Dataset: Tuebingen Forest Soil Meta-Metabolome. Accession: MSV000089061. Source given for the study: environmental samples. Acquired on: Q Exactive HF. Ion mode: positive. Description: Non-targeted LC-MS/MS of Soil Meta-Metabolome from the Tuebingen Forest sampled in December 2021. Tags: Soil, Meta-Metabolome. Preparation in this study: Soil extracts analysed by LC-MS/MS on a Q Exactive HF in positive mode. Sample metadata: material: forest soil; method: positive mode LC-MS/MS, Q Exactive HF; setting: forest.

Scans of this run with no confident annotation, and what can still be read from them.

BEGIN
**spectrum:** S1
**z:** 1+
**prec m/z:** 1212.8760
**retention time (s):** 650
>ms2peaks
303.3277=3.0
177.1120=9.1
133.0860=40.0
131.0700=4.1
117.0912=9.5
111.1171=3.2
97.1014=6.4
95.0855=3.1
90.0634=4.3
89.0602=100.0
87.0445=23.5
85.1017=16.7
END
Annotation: Tentatively CCCCCCCCCCCCCCCCCCOCCOCCOCCOCCOCCOCCOCCOCCOCCOCCOCCOCCOCCOCCOCCOCCOCCOCCOCCOCCOCCO or a related isomer (C60H122O22, [M+NH4]+). (p = 0.51).
Chance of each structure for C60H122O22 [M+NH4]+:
  CCCCCCCCCCCCCCCCCCOCCOCCOCCOCCOCCOCCOCCOCCOCCOCCOCCOCCOCCOCCOCCOCCOCCOCCOCCOCCOCCO: 0.42
  not listed: 0.58
Peaks:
  85.1017: C6H13+
  87.0445: C4H7O2+
  89.0602: C4H9O2+
  97.1014: C7H13+
  117.0912: C6H13O2+
  131.0700: C6H11O3+
  177.1120: C8H17O4+

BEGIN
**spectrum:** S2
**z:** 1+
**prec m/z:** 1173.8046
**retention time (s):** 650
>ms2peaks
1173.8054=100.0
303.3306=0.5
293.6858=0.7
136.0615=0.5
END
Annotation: Best ion formula, uncertain: C58H118NaO21+. This ion alone may not settle the call.

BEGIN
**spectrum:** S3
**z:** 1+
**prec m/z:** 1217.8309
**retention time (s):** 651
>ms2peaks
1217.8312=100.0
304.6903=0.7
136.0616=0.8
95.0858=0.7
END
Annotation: Best ion formula, uncertain: C60H122NaO22+. This ion alone may not settle the call.

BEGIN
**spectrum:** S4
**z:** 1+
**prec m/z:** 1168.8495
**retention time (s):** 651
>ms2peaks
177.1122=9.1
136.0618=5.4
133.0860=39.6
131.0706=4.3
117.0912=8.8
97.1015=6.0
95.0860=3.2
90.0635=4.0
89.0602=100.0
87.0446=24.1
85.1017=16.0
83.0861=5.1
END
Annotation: Tentatively CCCCCCCCCCCCCCCCCCOCCOCCOCCOCCOCCOCCOCCOCCOCCOCCOCCOCCOCCOCCOCCOCCOCCOCCOCCOCCO or a related isomer (C58H118O21, [M+NH4]+). (p = 0.52).
Chance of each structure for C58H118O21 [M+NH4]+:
  CCCCCCCCCCCCCCCCCCOCCOCCOCCOCCOCCOCCOCCOCCOCCOCCOCCOCCOCCOCCOCCOCCOCCOCCOCCOCCO: 0.52
  not listed: 0.48
Peaks:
  83.0861: C6H11+
  85.1017: C6H13+
  87.0446: C4H7O2+
  89.0602: C4H9O2+
  97.1015: C7H13+
  117.0912: C6H13O2+
  131.0706: C6H11O3+
  177.1122: C8H17O4+

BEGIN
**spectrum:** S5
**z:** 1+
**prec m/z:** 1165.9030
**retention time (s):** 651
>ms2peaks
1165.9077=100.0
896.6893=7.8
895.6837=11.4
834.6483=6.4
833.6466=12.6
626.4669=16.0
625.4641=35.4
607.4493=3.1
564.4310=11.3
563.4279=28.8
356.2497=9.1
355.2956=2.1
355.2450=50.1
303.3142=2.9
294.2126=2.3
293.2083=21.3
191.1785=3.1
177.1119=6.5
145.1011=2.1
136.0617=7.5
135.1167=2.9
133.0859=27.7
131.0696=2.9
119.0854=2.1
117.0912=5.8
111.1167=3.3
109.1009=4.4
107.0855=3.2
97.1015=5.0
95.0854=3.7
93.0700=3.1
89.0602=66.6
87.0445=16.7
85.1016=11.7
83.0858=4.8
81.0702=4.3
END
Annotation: Fragments with one fitting formula: 136.0617 C5H6N5+, 117.0912 C6H13O2+, 109.1009 C8H13+, 97.1015 C7H13+, 95.0854 C7H11+, 89.0602 C4H9O2+, 87.0445 C4H7O2+, 85.1016 C6H13+, 83.0858 C6H11+, 81.0702 C6H9+. Commonly read as 89.0602 (polyethylene glycol unit), though other structures fit.

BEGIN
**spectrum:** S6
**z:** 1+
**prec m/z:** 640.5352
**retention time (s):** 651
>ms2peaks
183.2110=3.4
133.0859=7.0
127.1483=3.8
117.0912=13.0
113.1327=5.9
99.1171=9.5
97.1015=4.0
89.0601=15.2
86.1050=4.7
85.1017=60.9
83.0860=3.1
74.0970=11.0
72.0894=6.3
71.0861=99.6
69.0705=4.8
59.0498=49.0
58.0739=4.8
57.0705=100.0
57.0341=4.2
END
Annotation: Tentatively CCCCCCCCCCCCOCC(C)OCC(C)OCC(C)OCC(C)OCC(C)OCC(C)OCCOCCO or a related isomer (C34H70O9, [M+NH4]+). Class: Organooxygen compounds. (p = 0.51).
Chance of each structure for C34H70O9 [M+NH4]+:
  CCCCCCCCCCCCOCC(C)OCC(C)OCC(C)OCC(C)OCC(C)OCC(C)OCCOCCO: 0.14
  CCCCCCCCCCOCC(C)OCC(C)OCC(C)OCC(C)OCC(C)OCC(C)OCC(C)OCC(C)O (in silico): 0.05
  CCCCCCCCCCCCCOCC(C)OCC(C)OCC(C)OCC(C)OCC(C)OCCOCCOCCO: 0.04
  not listed: 0.77
Peaks:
  57.0341: C3H5O+
  57.0705: C4H9+
  59.0498: C3H7O+
  69.0705: C5H9+
  71.0861: C5H11+
  85.1017: C6H13+
  97.1015: C7H13+
  99.1171: C7H15+
  113.1327: C8H17+
  117.0912: C6H13O2+

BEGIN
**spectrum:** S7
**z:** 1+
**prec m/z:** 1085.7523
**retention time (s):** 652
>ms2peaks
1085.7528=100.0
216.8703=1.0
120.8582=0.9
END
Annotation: Best ion formula, uncertain: C54H110NaO19+. This ion alone may not settle the call.

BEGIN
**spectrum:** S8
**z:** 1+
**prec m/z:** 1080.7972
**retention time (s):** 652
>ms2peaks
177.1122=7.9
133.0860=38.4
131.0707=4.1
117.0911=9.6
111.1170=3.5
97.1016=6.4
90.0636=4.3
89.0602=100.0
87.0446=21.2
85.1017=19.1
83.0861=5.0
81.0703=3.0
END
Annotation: C54H114NO19+; most likely C54H110O19 as [M+NH4]+. No structure assigned. Class: Organooxygen compounds. (p = 0.87).
Chance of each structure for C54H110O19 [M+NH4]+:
  CCCCCCCCCCCCCCCCCCOCCOCCOCCOCCOCCOCCOCCOCCOCCOCCOCCOCCOCCOCCOCCOCCOCCOCCO: 0.48
  not listed: 0.52
Peaks:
  83.0861: C6H11+
  85.1017: C6H13+
  87.0446: C4H7O2+
  89.0602: C4H9O2+
  97.1016: C7H13+
  117.0911: C6H13O2+
  131.0707: C6H11O3+
  177.1122: C8H17O4+

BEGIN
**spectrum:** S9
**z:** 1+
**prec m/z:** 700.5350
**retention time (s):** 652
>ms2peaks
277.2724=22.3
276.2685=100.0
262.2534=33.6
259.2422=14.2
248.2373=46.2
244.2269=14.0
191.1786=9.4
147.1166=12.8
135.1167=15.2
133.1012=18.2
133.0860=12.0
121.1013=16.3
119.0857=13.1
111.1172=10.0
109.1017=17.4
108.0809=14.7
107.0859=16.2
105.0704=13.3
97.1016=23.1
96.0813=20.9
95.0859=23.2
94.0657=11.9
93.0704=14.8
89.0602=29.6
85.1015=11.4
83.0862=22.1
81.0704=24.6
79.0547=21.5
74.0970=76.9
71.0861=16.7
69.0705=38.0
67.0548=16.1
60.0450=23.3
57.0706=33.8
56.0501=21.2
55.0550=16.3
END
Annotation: Fragments with one fitting formula: 119.0857 C9H11+, 111.1172 C8H15+, 109.1017 C8H13+, 108.0809 C7H10N+, 107.0859 C8H11+, 105.0704 C8H9+, 97.1016 C7H13+, 96.0813 C6H10N+, 95.0859 C7H11+, 94.0657 C6H8N+, 93.0704 C7H9+, 89.0602 C4H9O2+, 85.1015 C6H13+, 81.0704 C6H9+, 79.0547 C6H7+, 67.0548 C5H7+. Commonly read as 89.0602 (polyethylene glycol unit), though other structures fit.

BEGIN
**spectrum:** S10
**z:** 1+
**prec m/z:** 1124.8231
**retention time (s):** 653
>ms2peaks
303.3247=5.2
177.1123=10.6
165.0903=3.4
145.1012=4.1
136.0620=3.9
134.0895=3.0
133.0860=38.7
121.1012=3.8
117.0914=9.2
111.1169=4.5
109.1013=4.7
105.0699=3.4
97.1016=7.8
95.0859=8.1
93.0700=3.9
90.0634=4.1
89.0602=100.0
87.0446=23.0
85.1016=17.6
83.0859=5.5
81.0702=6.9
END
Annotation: C56H118NO20+; most likely C56H114O20 as [M+NH4]+. No structure assigned. (p = 0.75).
Chance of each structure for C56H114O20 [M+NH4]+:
  CCCCCCCCCCCCCCCCCCOCCOCCOCCOCCOCCOCCOCCOCCOCCOCCOCCOCCOCCOCCOCCOCCOCCOCCOCCO: 0.41
  not listed: 0.59
Peaks:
  81.0702: C6H9+
  83.0859: C6H11+
  85.1016: C6H13+
  87.0446: C4H7O2+
  89.0602: C4H9O2+
  95.0859: C7H11+
  97.1016: C7H13+
  109.1013: C8H13+
  111.1169: C8H15+
  117.0914: C6H13O2+
  177.1123: C8H17O4+

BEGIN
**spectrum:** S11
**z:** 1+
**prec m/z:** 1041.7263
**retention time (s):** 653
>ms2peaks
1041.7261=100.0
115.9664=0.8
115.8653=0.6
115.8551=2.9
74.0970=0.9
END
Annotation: Best ion formula, uncertain: C52H106NaO18+. This ion alone may not settle the call.

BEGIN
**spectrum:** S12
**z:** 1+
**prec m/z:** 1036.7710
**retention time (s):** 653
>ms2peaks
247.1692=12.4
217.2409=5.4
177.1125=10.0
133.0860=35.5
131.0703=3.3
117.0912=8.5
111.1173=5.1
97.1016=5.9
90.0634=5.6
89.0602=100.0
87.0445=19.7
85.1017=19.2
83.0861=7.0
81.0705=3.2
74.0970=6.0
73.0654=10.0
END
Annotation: C52H110NO18+; most likely C52H106O18 as [M+NH4]+. No structure assigned. (p = 0.81).
Chance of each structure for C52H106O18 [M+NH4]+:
  CCCCCCCCCCCCCCCCCCOCCOCCOCCOCCOCCOCCOCCOCCOCCOCCOCCOCCOCCOCCOCCOCCOCCO: 0.48
  not listed: 0.52
Peaks:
  73.0654: C4H9O+
  83.0861: C6H11+
  85.1017: C6H13+
  87.0445: C4H7O2+
  89.0602: C4H9O2+
  97.1016: C7H13+
  111.1173: C8H15+
  117.0912: C6H13O2+
  177.1125: C8H17O4+
  247.1692: C16H23O2+

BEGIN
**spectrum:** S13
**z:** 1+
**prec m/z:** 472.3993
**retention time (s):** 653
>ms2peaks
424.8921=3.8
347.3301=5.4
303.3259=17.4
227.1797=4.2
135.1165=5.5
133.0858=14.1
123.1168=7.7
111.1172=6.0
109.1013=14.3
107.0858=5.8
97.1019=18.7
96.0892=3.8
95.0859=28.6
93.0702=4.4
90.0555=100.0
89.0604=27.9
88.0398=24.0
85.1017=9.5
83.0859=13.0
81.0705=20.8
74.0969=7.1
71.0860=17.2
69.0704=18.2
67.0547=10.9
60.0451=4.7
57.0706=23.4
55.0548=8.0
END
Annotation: C27H54NO5+; most likely C27H53NO5 as [M+H]+. No structure assigned. (p = 0.84).
Peaks:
  55.0548: C4H7+
  57.0706: C4H9+
  60.0451: C2H6NO+
  67.0547: C5H7+
  69.0704: C5H9+
  71.0860: C5H11+
  74.0969: C4H12N+
  81.0705: C6H9+
  83.0859: C6H11+
  85.1017: C6H13+
  88.0398: C3H6NO2+
  90.0555: C3H8NO2+
  93.0702: C7H9+
  95.0859: C7H11+
  97.1019: C7H13+
  107.0858: C8H11+
  109.1013: C8H13+
  111.1172: C8H15+
  227.1797: C17H23+

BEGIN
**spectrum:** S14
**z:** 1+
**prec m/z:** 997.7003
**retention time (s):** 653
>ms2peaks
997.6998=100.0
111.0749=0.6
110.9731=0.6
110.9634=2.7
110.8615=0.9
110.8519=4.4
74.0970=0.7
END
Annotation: The ion is C50H102NaO17+. This ion alone may not settle the call.

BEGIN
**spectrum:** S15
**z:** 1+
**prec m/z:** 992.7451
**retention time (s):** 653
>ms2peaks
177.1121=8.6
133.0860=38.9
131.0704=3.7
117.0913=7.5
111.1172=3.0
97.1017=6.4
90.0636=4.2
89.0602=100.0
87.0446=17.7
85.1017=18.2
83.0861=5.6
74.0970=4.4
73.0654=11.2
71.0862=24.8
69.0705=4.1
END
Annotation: Tentatively CCCCCCCCCCCCCCCCCCOCCOCCOCCOCCOCCOCCOCCOCCOCCOCCOCCOCCOCCOCCOCCOCCO or a related isomer (C50H102O17, [M+NH4]+). (p = 0.51).
Chance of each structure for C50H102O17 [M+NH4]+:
  CCCCCCCCCCCCCCCCCCOCCOCCOCCOCCOCCOCCOCCOCCOCCOCCOCCOCCOCCOCCOCCOCCO: 0.51
  CC(C)CCCCCCCCCCCCCCCOCCOCCOCCOCCOCCOCCOCCOCCOCCOCCOCCOCCOCCOCCOCCOCCO: 0.04
  not listed: 0.45
Peaks:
  69.0705: C5H9+
  71.0862: C5H11+
  73.0654: C4H9O+
  83.0861: C6H11+
  85.1017: C6H13+
  87.0446: C4H7O2+
  89.0602: C4H9O2+
  97.1017: C7H13+
  117.0913: C6H13O2+
  177.1121: C8H17O4+

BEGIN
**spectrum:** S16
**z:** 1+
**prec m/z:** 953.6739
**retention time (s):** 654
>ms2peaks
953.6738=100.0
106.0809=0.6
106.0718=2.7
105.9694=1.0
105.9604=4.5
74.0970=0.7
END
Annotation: Best ion formula, uncertain: C48H98NaO16+. This ion alone may not settle the call.
